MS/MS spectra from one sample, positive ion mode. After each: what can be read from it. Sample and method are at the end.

Scan(spectrum="F1", pepmass=483.3411, mz=np.array([412.2857, 337.2483, 319.2398, 338.2562, 227.1409, 413.2876, 213.1578, 209.1310, 201.1616, 320.2406, 105.0691, 295.2004, 219.1795, 355.2581, 304.1977, 131.0861, 414.2755, 430.3035, 335.0345, 103.0282, 125.0978, 201.2038]), abundance=np.array([1000, 919, 483, 442, 436, 313, 265, 242, 236, 198, 180, 178, 162, 160, 158, 152, 152, 141, 137, 135, 133, 133]), ann=["C26H38NO3+ (H9NO3 lost)", "C19H33N2O3+", "C24H31+", "C19H34N2O3+•", "", "", "", "C16H17+", "", "", "C8H9+", "C16H27N2O3+", "", "C19H35N2O4+", "", "C10H11+", "C26H38O4+•", "", "", "", "", ""])
Result: Tentatively glycocholic acid, CC(CCC(=O)NCC(=O)O)C1CCC2C3C(O)CC4CC(O)CCC4(C)C3CC(O)C12C (C26H43NO6, [M+NH4]+). Likely class: Steroids and steroid derivatives. Estimated probability 0.61. Eluted at 277 s.
Ranked candidates for C26H43NO6 [M+NH4]+: glycocholic acid, CC(CCC(=O)NCC(=O)O)C1CCC2C3C(O)CC4CC(O)CCC4(C)C3CC(O)C12C, p=61% | CC(CCC(=O)NCC(=O)O)C1CCC2C3(O)CCC4CC(O)CCC4(C)C3CC(O)C12C, p=7% | CC(CCC(=O)NCC(=O)O)C1CCC2C3CC(O)C4C(O)CCCC4(C)C3CC(O)C12C, p=6% | CC(CCC(=O)NCC(=O)O)C1CCC2C3CC(O)C4CC(O)CCC4(C)C3CC(O)C12C, p=4% | not listed, p=22%

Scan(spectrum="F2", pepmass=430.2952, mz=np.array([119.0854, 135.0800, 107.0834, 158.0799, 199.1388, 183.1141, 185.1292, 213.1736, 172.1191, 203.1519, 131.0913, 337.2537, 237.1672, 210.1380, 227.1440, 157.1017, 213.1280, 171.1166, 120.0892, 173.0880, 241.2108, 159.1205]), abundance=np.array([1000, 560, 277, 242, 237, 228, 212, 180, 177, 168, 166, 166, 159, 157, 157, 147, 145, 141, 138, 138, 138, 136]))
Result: Ion formula probably C26H40NO4+. Eluted at 283 s.

Scan(spectrum="F3", pepmass=387.1923, mz=np.array([175.0148, 227.0462, 193.0195, 331.1314, 275.0678, 173.1140, 232.0818, 243.0768, 119.0925, 298.3162, 321.2097, 273.1687, 65.0429, 109.0997, 155.0108, 247.0870, 98.1012, 228.0554, 147.1174, 123.0831, 226.1204, 148.1273]), abundance=np.array([1000, 236, 198, 195, 166, 164, 139, 131, 111, 107, 105, 103, 100, 100, 98, 98, 95, 95, 93, 89, 89, 85]), ann=["", "C12H7N2O3+", "", "", "", "", "", "C13H11N2O3+", "", "", "", "", "", "", "", "", "", "", "C11H15+", "", "", ""])
Result: C21H27N2O5+; most likely C21H26N2O5 as [M+H]+. No structure assigned. A better scan would help confirm this. Estimated probability 0.76. Eluted at 331 s.

Scan(spectrum="F4", pepmass=304.2852, mz=np.array([256.2634, 257.2641, 118.0834, 286.2753, 256.3224, 304.2833, 122.0792, 226.2436, 133.1041, 131.0163, 175.1500, 257.0854, 119.0917, 104.0664, 153.1238, 161.1339, 242.2374, 223.0914, 88.0729, 225.1566, 247.0814, 264.2547]), abundance=np.array([1000, 227, 168, 98, 87, 80, 68, 67, 66, 63, 61, 61, 60, 57, 57, 54, 53, 51, 50, 50, 50, 50]), ann=["C16H34NO+ (CH4O2 lost)", "", "", "C17H36NO2+ (H2O lost)", "", "precursor", "", "", "", "", "", "", "", "", "", "", "", "", "", "", "", ""])
Result: Ion formula probably C17H38NO3+. Estimated probability 0.89. Eluted at 336 s.

Scan(spectrum="F5", pepmass=760.5796, mz=np.array([184.0726, 185.0771, 437.1942, 316.3157, 491.1142, 87.0849, 223.0759, 760.5881, 181.0169, 569.6661, 181.2202, 622.0120, 452.7888, 142.9359, 122.0576, 125.0003, 419.2415, 64.0527, 274.9753, 381.3166, 656.7958, 741.2538]), abundance=np.array([1000, 345, 129, 121, 105, 102, 102, 98, 97, 95, 90, 88, 83, 82, 80, 79, 79, 78, 78, 78, 78, 76]), ann=["C5H15NO4P+", "", "", "", "", "", "C15H11O2+", "precursor", "", "", "", "", "", "", "", "C2H6O4P+", "", "", "", "C27H41O+", "", ""])
Result: C42H83NO8P+; most likely C42H82NO8P as [M+H]+. No structure assigned. Likely class: Glycerophospholipids. A better scan would help confirm this. Estimated probability 0.83. Eluted at 359 s.

Scan(spectrum="F6", pepmass=438.2971, mz=np.array([266.2840, 267.2881, 284.2998, 155.0101, 142.0305, 121.0692, 158.0648, 184.0670, 137.0541, 251.1938, 268.3014, 366.2337, 140.0688, 162.0506, 198.0476, 311.1963, 98.9825, 99.0900, 178.0180, 264.2442, 269.0807, 340.3133]), abundance=np.array([1000, 260, 195, 147, 138, 126, 110, 109, 105, 102, 102, 101, 99, 96, 95, 93, 91, 91, 90, 90, 90, 90]), ann=["C18H36N+", "", "", "C3H8O5P+", "", "", "", "", "", "", "", "C21H35O3P+•", "", "", "", "C14H32O5P+", "", "", "", "", "", ""])
Result: Ion formula probably C21H45NO6P+. Estimated probability 0.54. Eluted at 384 s.

Scan(spectrum="F7", pepmass=803.6606, mz=np.array([184.0718, 504.3053, 461.2684, 185.0760, 166.0118, 661.6182, 536.5529, 170.0571, 528.3702, 315.2593, 341.2856, 505.3120, 106.0505, 404.0977, 133.0932, 621.5803, 264.2660, 633.4560, 472.8777, 477.4576, 556.5905, 290.8887]), abundance=np.array([1000, 196, 161, 152, 137, 126, 123, 117, 110, 104, 103, 103, 101, 99, 97, 97, 95, 95, 92, 92, 92, 90]), ann=["C9H12O4+•", "", "", "", "", "", "", "C4H13NO4P+", "", "", "C24H37O+", "", "C3H8NO3+", "", "", "", "", "C33H66N2O7P+", "", "", "", ""])
Result: A weak lead: SM 40:0;O4, C45H93N2O8P, [M+H-H2O]+. Estimated probability 0.57. Eluted at 386 s.

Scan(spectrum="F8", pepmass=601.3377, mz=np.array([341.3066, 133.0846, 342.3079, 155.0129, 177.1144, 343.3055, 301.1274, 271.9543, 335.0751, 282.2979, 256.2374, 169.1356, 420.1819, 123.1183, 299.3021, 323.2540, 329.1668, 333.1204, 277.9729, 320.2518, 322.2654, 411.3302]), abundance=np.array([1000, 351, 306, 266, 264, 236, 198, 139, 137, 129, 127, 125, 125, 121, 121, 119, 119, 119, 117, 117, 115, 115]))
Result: The ion is C27H54O12P+. A better scan would help confirm this. Eluted at 387 s.

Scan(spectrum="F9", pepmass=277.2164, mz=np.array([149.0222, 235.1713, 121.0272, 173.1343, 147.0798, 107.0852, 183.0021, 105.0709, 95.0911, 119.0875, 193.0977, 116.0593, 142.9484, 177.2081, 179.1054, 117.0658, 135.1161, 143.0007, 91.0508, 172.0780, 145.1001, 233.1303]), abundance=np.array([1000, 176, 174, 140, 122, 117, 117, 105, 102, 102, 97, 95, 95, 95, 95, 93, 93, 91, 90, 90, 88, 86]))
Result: Ion formula probably C18H29O2+. Much of the strong signal is not assigned to this ion. Eluted at 393 s.

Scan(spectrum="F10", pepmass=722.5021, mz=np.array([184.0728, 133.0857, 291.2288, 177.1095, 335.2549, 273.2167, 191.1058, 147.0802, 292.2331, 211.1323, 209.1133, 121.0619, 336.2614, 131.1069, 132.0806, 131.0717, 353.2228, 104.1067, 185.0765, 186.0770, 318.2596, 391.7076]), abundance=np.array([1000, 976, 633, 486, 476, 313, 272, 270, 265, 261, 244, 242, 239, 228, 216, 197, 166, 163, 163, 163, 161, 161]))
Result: Fragments with one fitting formula: 132.0806 C9H10N+, 131.1069 C7H15O2+, 104.1067 C5H14NO+. Possible markers: 104.1067 (choline). Eluted at 400 s.

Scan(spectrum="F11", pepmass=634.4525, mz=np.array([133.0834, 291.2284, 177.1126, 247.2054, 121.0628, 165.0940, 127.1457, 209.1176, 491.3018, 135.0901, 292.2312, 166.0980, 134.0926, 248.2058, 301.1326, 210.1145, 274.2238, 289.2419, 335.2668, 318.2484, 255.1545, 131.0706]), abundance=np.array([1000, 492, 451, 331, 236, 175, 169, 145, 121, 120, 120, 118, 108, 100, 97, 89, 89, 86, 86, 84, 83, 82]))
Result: The ion is C33H64NO10+. Much of the strong signal is not assigned to this ion. Eluted at 402 s.

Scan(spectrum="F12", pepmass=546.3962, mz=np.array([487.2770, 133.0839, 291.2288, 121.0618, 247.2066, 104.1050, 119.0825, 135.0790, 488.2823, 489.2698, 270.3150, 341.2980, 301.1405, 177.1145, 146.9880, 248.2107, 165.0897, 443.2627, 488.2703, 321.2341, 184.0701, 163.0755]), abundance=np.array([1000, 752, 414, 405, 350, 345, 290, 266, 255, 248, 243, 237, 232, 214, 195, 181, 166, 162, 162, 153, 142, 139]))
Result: Ion formula probably C29H56NO8+. A better scan would help confirm this. Much of the strong signal is not assigned to this ion. Eluted at 402 s.

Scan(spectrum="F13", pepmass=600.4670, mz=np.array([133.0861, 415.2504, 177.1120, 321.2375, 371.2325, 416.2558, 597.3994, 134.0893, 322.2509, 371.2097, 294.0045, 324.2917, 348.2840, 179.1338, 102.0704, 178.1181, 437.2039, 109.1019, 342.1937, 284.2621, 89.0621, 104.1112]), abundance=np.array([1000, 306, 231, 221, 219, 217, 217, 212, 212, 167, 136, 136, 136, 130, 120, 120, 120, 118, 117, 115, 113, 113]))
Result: The ion is C30H66NO10+. Eluted at 404 s.

Scan(spectrum="F14", pepmass=556.4437, mz=np.array([133.0860, 177.1100, 131.0685, 283.1758, 258.2690, 134.0885, 301.1484, 270.3186, 327.1924, 195.1246, 371.2236, 277.2173, 215.0771, 178.1186, 345.6890, 371.2676, 269.1629, 277.1938, 146.9976, 245.1168, 285.1917, 117.0986]), abundance=np.array([1000, 290, 158, 157, 147, 136, 118, 111, 109, 100, 90, 86, 83, 73, 73, 71, 70, 70, 69, 69, 68, 66]), ann=["C6H13O3+", "", "", "C12H27O7+", "", "", "C11H25O9+", "", "", "", "", "C18H29O2+", "C6H15O8+", "", "", "", "", "C21H25+", "", "", "", ""])
Result: C28H62NO9+; most likely C28H58O9 as [M+NH4]+. No structure assigned. Estimated probability 0.90. Eluted at 405 s.
Ranked candidates for C28H58O9 [M+NH4]+: Octaethylene glycol monododecyl ether, CCCCCCCCCCCCOCCOCCOCCOCCOCCOCCOCCOCCO, p=50% | not listed, p=50%

Scan(spectrum="F15", pepmass=466.3291, mz=np.array([294.3161, 312.3293, 295.3183, 155.0097, 98.9807, 129.1368, 95.0832, 136.9404, 263.1957, 213.1254, 142.0240, 379.1816, 318.2744, 287.0846, 312.3739, 97.1018, 322.2977, 167.0459, 132.9847, 175.1525, 304.2233, 164.9306]), abundance=np.array([1000, 219, 146, 124, 91, 91, 64, 64, 63, 60, 59, 59, 58, 57, 57, 56, 56, 55, 53, 52, 52, 50]), ann=["C20H40N+", "", "", "C3H8O5P+", "", "", "", "", "", "C8H22O4P+", "", "", "", "", "", "C7H13+", "", "C5H12O4P+", "", "", "", ""])
Result: Likely the lipid LPE O-18:1 (C23H48NO6P, [M+H]+). Estimated probability 0.74. Eluted at 420 s.

Scan(spectrum="F16", pepmass=782.5684, mz=np.array([184.0739, 185.0750, 146.9824, 184.1005, 782.5654, 337.2691, 723.5064, 521.3676, 184.0330, 524.3741, 104.1053, 365.2993, 135.0789, 113.0614, 176.9909, 363.2937, 325.1230, 229.0054, 242.1505, 445.3173, 381.0923, 575.4922]), abundance=np.array([1000, 113, 99, 96, 80, 79, 79, 76, 72, 71, 67, 64, 62, 61, 60, 58, 56, 54, 54, 54, 53, 53]), ann=["C5H15NO4P+", "", "", "", "precursor", "", "", "", "", "", "", "", "", "", "", "", "", "", "C9H25NO4P+", "", "", ""])
Result: Likely the lipid PC 36:4 (C44H80NO8P, [M+H]+). Estimated probability 0.90. Eluted at 421 s.

Scan(spectrum="F17", pepmass=810.5933, mz=np.array([184.0730, 185.0735, 551.4945, 208.0037, 651.4540, 321.2423, 525.4194, 627.4833, 133.0902, 510.3834, 592.2272, 125.8911, 256.3240, 338.2966, 751.5408, 528.3259, 155.0037, 378.9881]), abundance=np.array([1000, 154, 65, 64, 60, 58, 53, 53, 52, 50, 47, 45, 45, 43, 43, 42, 41, 41]), ann=["", "", "", "", "", "C20H33O3+", "", "", "", "", "", "", "", "", "", "", "", ""])
Result: Ion formula probably C44H86NNaO8P+. This ion alone may not settle the call. Estimated probability 0.81. Eluted at 421 s.

Scan(spectrum="F18", pepmass=658.5100, mz=np.array([133.0863, 177.1117, 178.1141, 175.0986, 371.2329, 265.1627, 459.2733, 239.1523, 221.1380, 327.2044, 284.1707, 131.0686, 461.2915, 416.2637, 502.5057, 331.2079, 526.1766, 422.3090, 337.2047, 104.1090, 274.1429, 354.2043]), abundance=np.array([1000, 580, 146, 119, 107, 105, 90, 89, 78, 75, 68, 67, 62, 61, 60, 60, 60, 57, 53, 52, 50, 50]), ann=["C6H13O3+", "C8H17O4+", "", "C11H13NO+•", "", "C12H25O6+", "", "", "C10H21O5+", "", "C11H26NO7+", "", "", "", "", "", "", "", "", "", "C16H20NO3+", ""])
Result: C33H72NO11+; most likely C33H68O11 as [M+NH4]+. No structure assigned. Likely class: Organooxygen compounds. Estimated probability 0.74. Eluted at 424 s.
Ranked candidates for C33H68O11 [M+NH4]+: C13-Alcohol-10-ethoxylate, CCCCCCCCCCCCCOCCOCCOCCOCCOCCOCCOCCOCCOCCOCCO, p=28% | CC(C)CCCCCCCCCCOCCOCCOCCOCCOCCOCCOCCOCCOCCOCCO, p=3% | not listed, p=69%

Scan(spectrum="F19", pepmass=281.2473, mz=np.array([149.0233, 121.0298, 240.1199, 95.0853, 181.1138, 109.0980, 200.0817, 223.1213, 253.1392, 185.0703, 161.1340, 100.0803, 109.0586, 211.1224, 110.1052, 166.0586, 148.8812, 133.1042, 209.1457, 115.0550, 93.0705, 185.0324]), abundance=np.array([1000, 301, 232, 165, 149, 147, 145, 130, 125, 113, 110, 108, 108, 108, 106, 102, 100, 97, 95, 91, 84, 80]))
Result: Ion formula probably C18H33O2+. Much of the strong signal is not assigned to this ion. Eluted at 426 s.

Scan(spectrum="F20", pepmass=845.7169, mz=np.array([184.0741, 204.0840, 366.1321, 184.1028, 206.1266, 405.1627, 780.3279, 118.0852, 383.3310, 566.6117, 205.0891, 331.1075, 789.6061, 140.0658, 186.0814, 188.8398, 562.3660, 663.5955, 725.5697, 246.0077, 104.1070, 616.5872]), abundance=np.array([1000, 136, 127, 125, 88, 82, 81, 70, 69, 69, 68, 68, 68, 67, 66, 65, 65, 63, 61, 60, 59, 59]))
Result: Fragments with one fitting formula: 118.0852 C5H12NO2+, 104.1070 C5H14NO+. Eluted at 444 s.

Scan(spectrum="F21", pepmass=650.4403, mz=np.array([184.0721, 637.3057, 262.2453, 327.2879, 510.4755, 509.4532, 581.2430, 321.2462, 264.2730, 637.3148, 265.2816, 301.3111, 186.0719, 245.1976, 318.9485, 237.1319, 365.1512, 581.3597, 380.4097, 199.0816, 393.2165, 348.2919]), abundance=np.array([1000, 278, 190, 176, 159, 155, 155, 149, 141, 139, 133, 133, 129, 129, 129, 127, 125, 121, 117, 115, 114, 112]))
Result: Likely the lipid PC 25:1;O (C33H64NO9P, [M+H]+). Eluted at 446 s.

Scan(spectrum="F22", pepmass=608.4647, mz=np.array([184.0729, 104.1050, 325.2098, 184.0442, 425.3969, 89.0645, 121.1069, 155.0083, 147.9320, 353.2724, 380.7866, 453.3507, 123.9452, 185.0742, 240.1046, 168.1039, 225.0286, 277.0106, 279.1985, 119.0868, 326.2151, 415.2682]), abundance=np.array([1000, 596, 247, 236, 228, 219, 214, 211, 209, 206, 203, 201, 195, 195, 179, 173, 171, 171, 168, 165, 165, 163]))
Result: C32H67NO7P+; most likely C32H66NO7P as [M+H]+. No structure assigned. Eluted at 449 s.

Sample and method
Source given for the study: Pseudomonas aeruginosa group
Mass spectrometer: maXis
Setting: pH 7
Health: cystic fibrosis
Material: sputum culture in artificial CF medium
Project: WinCF pH Experiments
MassIVE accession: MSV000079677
